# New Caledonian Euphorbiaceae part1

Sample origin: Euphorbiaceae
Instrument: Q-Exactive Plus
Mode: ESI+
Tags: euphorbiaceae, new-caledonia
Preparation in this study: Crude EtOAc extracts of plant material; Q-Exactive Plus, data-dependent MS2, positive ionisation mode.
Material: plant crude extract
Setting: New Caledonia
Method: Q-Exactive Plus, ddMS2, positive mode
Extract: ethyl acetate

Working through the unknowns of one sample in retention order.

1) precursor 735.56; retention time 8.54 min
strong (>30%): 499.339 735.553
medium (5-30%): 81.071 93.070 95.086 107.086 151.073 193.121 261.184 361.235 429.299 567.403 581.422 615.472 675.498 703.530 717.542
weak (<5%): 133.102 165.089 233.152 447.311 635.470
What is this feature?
Small ions: 133.102 C10H13+, 95.086 C7H11+, 93.070 C7H9+.

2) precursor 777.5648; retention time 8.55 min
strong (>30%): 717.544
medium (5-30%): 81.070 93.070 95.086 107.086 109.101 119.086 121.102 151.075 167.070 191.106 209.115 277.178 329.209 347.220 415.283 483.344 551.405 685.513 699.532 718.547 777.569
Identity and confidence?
Small ions: 119.086 C9H11+, 109.101 C8H13+, 107.086 C8H11+, 95.086 C7H11+, 93.070 C7H9+, 81.070 C6H9+.

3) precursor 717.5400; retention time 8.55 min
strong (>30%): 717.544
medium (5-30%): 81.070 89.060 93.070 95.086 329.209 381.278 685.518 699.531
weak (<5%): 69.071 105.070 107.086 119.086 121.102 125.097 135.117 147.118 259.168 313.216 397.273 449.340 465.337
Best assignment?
Small ions: 135.117 C10H15+, 125.097 C8H13O+, 119.086 C9H11+, 105.070 C8H9+, 81.070 C6H9+.

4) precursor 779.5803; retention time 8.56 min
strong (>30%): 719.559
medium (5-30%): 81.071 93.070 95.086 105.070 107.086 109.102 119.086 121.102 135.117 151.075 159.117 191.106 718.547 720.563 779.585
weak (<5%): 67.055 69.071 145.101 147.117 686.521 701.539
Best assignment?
Small ions: 159.117 C12H15+, 135.117 C10H15+, 119.086 C9H11+, 109.102 C8H13+, 107.086 C8H11+, 105.070 C8H9+, 95.086 C7H11+, 93.070 C7H9+.

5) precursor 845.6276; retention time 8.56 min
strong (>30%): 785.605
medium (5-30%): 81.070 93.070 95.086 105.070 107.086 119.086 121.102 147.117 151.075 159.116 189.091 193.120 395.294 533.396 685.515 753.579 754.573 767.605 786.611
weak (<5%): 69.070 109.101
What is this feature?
Small ions: 147.117 C11H15+, 119.086 C9H11+, 107.086 C8H11+, 105.070 C8H9+, 95.086 C7H11+, 93.070 C7H9+.

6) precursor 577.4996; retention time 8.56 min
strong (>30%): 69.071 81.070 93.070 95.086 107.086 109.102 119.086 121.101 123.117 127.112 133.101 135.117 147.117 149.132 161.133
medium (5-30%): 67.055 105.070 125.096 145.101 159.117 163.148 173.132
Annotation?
Small ions: 173.132 C13H17+, 163.148 C12H19+, 161.133 C12H17+, 159.117 C12H15+, 149.132 C11H17+, 147.117 C11H15+, 145.101 C11H13+, 135.117 C10H15+, 133.101 C10H13+, 127.112 C8H15O+, 125.096 C8H13O+, 123.117 C9H15+, 119.086 C9H11+, 109.102 C8H13+, 107.086 C8H11+, 105.070 C8H9+, 95.086 C7H11+, 93.070 C7H9+, 81.070 C6H9+.

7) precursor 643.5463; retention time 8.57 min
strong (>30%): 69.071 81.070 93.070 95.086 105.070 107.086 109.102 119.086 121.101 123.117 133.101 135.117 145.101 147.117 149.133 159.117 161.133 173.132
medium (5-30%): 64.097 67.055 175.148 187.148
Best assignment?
Small ions: 173.132 C13H17+, 161.133 C12H17+, 159.117 C12H15+, 149.133 C11H17+, 147.117 C11H15+, 145.101 C11H13+, 135.117 C10H15+, 133.101 C10H13+, 123.117 C9H15+, 119.086 C9H11+, 109.102 C8H13+, 107.086 C8H11+, 105.070 C8H9+, 95.086 C7H11+, 93.070 C7H9+, 81.070 C6H9+.

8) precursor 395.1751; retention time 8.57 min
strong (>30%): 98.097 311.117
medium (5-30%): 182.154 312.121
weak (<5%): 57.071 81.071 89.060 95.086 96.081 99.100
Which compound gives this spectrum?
Small ions: 98.097 C6H12N+.
